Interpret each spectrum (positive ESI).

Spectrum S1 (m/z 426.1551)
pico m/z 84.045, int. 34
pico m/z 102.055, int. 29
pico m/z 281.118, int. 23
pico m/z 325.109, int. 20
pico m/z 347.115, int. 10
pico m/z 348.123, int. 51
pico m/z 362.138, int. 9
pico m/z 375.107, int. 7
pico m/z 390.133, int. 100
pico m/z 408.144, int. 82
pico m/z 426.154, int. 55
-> Neutral losses: H2O to 408.144, 2 H2O to 390.133. Best ion formula, uncertain: C23H24NO7+. RT 149 s.

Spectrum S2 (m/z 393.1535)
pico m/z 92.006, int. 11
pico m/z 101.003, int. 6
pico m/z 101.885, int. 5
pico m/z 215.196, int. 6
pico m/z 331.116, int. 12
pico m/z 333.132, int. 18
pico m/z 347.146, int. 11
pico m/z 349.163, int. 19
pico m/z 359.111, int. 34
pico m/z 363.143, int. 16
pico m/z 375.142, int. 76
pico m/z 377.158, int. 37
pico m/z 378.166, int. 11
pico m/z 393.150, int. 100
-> Neutral losses: H2O to 375.142, CH2O to 363.143, CO2 to 349.163, C2H4O2 to 333.132. Best ion formula, uncertain: C23H22NO5+. What was isolated is the M+1 isotope of that ion. RT 151 s.

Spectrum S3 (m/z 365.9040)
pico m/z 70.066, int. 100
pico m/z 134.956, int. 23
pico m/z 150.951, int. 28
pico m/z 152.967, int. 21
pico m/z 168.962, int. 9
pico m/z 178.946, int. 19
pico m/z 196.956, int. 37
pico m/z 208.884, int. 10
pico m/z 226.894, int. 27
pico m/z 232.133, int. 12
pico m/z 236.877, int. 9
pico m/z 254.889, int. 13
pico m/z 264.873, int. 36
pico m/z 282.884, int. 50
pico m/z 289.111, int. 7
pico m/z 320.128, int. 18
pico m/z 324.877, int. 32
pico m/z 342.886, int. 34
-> Likely inorganic or metal-containing ion. RT 151 s.

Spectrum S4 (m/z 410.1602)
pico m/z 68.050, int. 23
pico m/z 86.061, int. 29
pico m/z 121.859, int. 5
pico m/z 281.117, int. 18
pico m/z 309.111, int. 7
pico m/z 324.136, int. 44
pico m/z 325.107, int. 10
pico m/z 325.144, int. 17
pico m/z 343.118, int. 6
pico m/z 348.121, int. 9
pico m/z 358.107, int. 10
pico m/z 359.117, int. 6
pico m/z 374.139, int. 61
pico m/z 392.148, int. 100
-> Neutral losses: H2O to 392.148, 2 H2O to 374.139, C5H7NO3 to 281.117. Ion C23H24NO6+, likely [M+H]+ of C23H23NO6; structure open. RT 153 s.

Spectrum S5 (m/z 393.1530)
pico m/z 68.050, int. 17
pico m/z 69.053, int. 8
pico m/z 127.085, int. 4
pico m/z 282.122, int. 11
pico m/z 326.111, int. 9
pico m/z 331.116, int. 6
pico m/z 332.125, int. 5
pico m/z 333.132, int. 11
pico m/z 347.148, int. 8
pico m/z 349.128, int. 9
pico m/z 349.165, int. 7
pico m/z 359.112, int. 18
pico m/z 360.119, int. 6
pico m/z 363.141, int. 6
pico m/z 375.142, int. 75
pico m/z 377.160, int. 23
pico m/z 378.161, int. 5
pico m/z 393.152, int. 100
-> Neutral losses: H2O to 375.142, CH2O2 to 347.148, C2H4O2 to 333.132. Small ions: 68.050 C4H6N+. Tentative formulas, best first: C19H20F3N4O2+ (83% of fragment height). If right, neutral C19H19F3N4O2, [M+H]+. RT 154 s.

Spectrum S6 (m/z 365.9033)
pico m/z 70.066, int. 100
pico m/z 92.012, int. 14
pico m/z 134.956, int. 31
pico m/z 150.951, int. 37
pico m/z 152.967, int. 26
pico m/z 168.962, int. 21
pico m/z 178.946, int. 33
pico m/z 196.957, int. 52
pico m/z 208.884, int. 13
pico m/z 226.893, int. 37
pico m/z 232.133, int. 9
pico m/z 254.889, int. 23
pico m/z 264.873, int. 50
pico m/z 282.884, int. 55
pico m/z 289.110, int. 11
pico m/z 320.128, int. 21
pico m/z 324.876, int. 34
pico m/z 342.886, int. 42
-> Likely inorganic or metal-containing ion. RT 154 s.

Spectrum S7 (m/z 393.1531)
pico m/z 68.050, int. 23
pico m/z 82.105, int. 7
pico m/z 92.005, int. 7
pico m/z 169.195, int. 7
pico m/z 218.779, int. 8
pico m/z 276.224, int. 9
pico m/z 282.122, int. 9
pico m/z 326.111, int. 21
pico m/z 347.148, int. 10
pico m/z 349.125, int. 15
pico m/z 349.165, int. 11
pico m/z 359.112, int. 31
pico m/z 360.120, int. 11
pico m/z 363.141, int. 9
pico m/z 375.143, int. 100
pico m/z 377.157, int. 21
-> Neutral losses: H2O to 375.143, CO2 to 349.165. Small ions: 169.195 C12H25+, 68.050 C4H6N+. Tentative formulas, best first: C16H29N2O5S2+ (86% of fragment height). RT 156 s.

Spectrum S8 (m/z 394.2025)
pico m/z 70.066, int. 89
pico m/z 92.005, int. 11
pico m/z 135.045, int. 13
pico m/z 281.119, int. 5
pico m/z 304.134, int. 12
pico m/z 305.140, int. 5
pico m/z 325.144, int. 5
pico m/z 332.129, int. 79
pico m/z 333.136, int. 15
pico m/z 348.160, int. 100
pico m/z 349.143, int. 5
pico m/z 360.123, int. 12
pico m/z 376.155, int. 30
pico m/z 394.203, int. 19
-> Neutral losses: C2H6O to 348.160. Ion formula C24H28NO4+; adduct and structure open. Likely class: Phenanthrenes and derivatives. This scan alone may not settle the call. RT 158 s.

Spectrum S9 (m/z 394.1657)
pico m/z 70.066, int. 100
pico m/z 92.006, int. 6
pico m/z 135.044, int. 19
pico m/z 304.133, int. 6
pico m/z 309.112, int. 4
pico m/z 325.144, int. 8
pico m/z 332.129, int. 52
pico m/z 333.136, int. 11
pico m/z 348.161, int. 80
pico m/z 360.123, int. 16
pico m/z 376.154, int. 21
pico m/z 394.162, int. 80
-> Neutral losses: H2O to 376.154, CH2O2 to 348.161. Ion C23H24NO5+, likely [M+H]+ of C23H23NO5; structure open. RT 159 s.

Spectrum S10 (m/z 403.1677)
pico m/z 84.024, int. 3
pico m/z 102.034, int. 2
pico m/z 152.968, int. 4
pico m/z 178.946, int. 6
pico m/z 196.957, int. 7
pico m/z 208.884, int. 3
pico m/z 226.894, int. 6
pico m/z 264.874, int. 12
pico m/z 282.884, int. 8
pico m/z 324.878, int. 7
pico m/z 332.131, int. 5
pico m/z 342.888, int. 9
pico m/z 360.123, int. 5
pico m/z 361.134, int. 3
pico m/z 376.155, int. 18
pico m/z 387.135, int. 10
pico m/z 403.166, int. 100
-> Neutral losses: HCN to 376.155. Small ions: 102.034 C7H4N+. RT 160 s.

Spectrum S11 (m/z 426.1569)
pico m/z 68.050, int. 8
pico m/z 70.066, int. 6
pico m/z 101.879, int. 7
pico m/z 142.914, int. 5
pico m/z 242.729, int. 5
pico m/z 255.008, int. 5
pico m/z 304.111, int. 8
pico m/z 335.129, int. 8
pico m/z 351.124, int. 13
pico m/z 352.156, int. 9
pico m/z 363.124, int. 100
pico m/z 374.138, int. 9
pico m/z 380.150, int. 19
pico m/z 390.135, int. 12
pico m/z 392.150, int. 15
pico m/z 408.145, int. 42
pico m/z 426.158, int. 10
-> Neutral losses: H2O to 408.145, 2 H2O to 390.135, CH2O2 to 380.150, C2H5NO2 to 351.124. Small ions: 70.066 C4H8N+, 68.050 C4H6N+. Tentative formulas, best first: C23H24NO7+ (84% of fragment height); C23H25ClN3O3+ (88% of fragment height). If right, neutral C23H23NO7, [M+H]+. RT 161 s.

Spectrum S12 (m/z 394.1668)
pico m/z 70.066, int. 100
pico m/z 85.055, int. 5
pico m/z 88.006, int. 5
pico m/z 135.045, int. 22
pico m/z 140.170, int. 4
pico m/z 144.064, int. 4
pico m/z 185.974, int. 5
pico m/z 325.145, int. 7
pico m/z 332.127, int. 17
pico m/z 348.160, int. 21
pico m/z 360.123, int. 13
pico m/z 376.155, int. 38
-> Neutral losses: H2O to 376.155, CH2O2 to 348.160. Small ions: 70.066 C4H8N+. Commonly read as 70.066 (proline immonium), though other structures fit. Tentative formulas, best first: C18H29NNaO5S+ (86% of fragment height). RT 161 s.

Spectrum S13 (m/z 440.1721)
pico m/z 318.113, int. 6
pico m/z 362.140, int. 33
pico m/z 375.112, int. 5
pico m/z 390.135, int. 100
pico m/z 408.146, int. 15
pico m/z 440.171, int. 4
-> Neutral losses: CH4O to 408.146. Tentative formulas, best first: C24H26NO7+ (90% of fragment height). RT 162 s.

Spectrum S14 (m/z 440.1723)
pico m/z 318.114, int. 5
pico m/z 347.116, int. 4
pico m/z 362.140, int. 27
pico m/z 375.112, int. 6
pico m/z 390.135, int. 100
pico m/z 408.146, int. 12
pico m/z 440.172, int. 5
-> Neutral losses: CH4O to 408.146. Tentative formulas, best first: C24H26NO7+ (88% of fragment height). If right, neutral C24H25NO7, [M+H]+. Under C24H26NO7+: assigned ions: 390.135 C23H20NO5+, 362.140 C22H20NO4+. RT 164 s.

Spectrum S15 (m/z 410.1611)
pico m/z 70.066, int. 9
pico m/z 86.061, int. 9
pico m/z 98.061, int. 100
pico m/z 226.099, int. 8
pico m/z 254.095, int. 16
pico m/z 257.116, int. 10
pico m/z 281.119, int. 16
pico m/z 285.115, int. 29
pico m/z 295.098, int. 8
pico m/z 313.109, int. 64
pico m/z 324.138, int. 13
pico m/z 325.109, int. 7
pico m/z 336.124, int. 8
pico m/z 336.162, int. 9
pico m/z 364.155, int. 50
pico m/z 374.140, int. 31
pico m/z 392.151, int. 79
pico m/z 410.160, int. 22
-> Neutral losses: H2O to 392.151, 2 H2O to 374.140, CH2O2 to 364.155, C5H7NO3 to 281.119. Assigned ions: 392.151 C23H22NO5+, 374.140 C23H20NO4+, 364.155 C22H22NO4+, 313.109 C18H17O5+, 281.119 C18H17O3+, 98.061 C5H8NO+. Ion C23H24NO6+, likely [M+H]+ of C23H23NO6; structure open. RT 165 s.

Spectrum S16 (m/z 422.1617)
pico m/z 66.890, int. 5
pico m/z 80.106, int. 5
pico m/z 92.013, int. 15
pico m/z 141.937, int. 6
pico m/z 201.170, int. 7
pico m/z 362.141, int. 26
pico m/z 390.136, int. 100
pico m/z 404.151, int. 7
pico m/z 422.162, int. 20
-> Neutral losses: CH4O to 390.136, C2H4O2 to 362.141. RT 166 s.

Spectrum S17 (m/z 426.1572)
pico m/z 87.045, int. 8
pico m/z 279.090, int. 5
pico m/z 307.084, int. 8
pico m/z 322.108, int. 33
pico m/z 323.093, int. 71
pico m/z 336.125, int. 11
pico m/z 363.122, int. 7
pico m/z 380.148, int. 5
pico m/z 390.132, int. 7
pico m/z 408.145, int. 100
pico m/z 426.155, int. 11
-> Neutral losses: H2O to 408.145. Tentative formulas, best first: C23H24NO7+ (92% of fragment height). If right, neutral C23H23NO7, [M+H]+. Under C23H24NO7+: main product ions: 408.145 C23H22NO6+, 323.093 C19H15O5+, 322.108 C19H16NO4+. RT 166 s.

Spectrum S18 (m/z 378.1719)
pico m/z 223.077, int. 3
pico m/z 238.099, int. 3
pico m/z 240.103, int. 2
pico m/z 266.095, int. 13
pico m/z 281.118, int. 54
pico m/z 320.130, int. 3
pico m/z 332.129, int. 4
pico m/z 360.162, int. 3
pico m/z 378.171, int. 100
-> Tentative formulas, best first: C23H24NO4+ (100% of fragment height). RT 167 s.

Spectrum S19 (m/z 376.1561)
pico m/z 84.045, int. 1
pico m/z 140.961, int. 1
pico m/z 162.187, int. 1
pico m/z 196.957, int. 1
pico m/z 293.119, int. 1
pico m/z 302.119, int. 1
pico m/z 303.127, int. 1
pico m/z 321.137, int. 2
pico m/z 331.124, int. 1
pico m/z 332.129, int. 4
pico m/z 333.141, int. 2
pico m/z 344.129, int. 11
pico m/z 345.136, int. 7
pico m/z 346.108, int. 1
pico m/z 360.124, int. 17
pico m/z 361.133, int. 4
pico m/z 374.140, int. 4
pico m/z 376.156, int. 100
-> Neutral losses: CH4O to 344.129. Best ion formula, uncertain: C23H22NO4+. This ion alone may not settle the call. RT 167 s.

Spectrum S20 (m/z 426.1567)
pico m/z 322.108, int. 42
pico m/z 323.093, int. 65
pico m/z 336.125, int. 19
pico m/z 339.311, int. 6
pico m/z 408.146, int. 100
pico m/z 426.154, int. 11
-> Neutral losses: H2O to 408.146. Tentative formulas, best first: C23H24NO7+ (92% of fragment height). If right, neutral C23H23NO7, [M+H]+. RT 168 s.

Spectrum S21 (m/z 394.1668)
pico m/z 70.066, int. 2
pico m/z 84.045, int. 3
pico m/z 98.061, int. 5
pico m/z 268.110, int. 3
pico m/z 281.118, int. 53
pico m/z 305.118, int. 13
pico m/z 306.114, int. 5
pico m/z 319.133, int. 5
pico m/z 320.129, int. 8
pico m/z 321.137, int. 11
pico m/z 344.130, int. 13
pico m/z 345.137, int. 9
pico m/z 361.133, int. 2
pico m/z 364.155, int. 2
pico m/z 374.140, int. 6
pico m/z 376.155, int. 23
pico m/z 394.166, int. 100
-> Neutral losses: H2O to 376.155. Tentatively COc1ccc2c3c(c4cc(OC)c(OC)cc4c2c1)CN1C(=O)CCC1C3O or a related isomer (C23H23NO5, [M+H]+). RT 169 s.
Candidates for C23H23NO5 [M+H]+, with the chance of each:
COc1ccc2c3c(c4cc(OC)c(OC)cc4c2c1)CN1C(=O)CCC1C3O: 0.35
not listed: 0.65

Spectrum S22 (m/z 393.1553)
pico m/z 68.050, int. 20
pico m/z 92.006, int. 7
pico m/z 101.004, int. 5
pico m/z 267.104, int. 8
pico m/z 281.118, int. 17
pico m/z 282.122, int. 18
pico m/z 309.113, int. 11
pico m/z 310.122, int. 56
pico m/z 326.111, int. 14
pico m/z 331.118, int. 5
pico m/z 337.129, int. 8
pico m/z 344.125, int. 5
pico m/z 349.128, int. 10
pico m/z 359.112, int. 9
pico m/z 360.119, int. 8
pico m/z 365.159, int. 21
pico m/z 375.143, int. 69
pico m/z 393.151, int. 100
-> Neutral losses: H2O to 375.143, CO to 365.159. Best ion formula, uncertain: C23H22NO5+. What was isolated is the M+1 isotope of that ion. RT 169 s.

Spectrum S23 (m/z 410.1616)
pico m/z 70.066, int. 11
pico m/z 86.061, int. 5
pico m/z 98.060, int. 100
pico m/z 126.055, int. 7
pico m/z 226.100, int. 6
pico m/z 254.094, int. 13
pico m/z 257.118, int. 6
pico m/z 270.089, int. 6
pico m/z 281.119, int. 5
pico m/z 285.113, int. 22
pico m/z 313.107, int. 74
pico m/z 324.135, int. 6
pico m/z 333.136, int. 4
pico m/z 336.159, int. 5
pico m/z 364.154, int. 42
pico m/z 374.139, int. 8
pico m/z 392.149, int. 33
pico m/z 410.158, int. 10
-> Neutral losses: H2O to 392.149, CH2O2 to 364.154. Ion C23H24NO6+, likely [M+H]+ of C23H23NO6; structure open. RT 170 s.

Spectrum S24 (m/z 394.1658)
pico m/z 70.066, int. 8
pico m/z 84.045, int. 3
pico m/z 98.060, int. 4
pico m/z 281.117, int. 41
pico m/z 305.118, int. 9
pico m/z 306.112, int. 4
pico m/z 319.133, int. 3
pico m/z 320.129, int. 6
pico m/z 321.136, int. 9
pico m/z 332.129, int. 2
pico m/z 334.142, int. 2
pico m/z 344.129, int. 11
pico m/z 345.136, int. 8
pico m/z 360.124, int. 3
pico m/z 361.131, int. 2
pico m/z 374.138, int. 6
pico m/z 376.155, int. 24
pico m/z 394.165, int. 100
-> Neutral losses: H2O to 376.155. Peaks explained: 376.155 C23H22NO4+, 344.129 C22H18NO3+, 305.118 C20H17O3+, 281.117 C18H17O3+. Tentatively COc1ccc2c3c(c4cc(OC)c(OC)cc4c2c1)CN1C(=O)CCC1C3O or a related isomer (C23H23NO5, [M+H]+). RT 171 s.
Candidates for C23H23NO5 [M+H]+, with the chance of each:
COc1ccc2c3c(c4cc(OC)c(OC)cc4c2c1)CN1C(=O)CCC1C3O: 0.35
not listed: 0.65

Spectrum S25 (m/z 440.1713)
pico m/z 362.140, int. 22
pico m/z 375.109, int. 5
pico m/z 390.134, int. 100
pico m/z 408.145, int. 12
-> Neutral losses: CH4O to 408.145. Tentative formulas, best first: C24H26NO7+ (80% of fragment height). RT 172 s.

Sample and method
Instrument: LTQ Orbitrap
Study design: A library of pure natural compounds isolated from plants by a company, run as standards for MS/MS spectral reference. No biological comparison is designed.
Preparation in this study: Pure compounds analysed on an LTQ Orbitrap in positive ionisation mode.
Sample: run type: standard; method: LTQ Orbitrap, positive mode; material: pure plant-derived natural compound
Project: MSMS-Chooser-[PF021361-STds]
Repository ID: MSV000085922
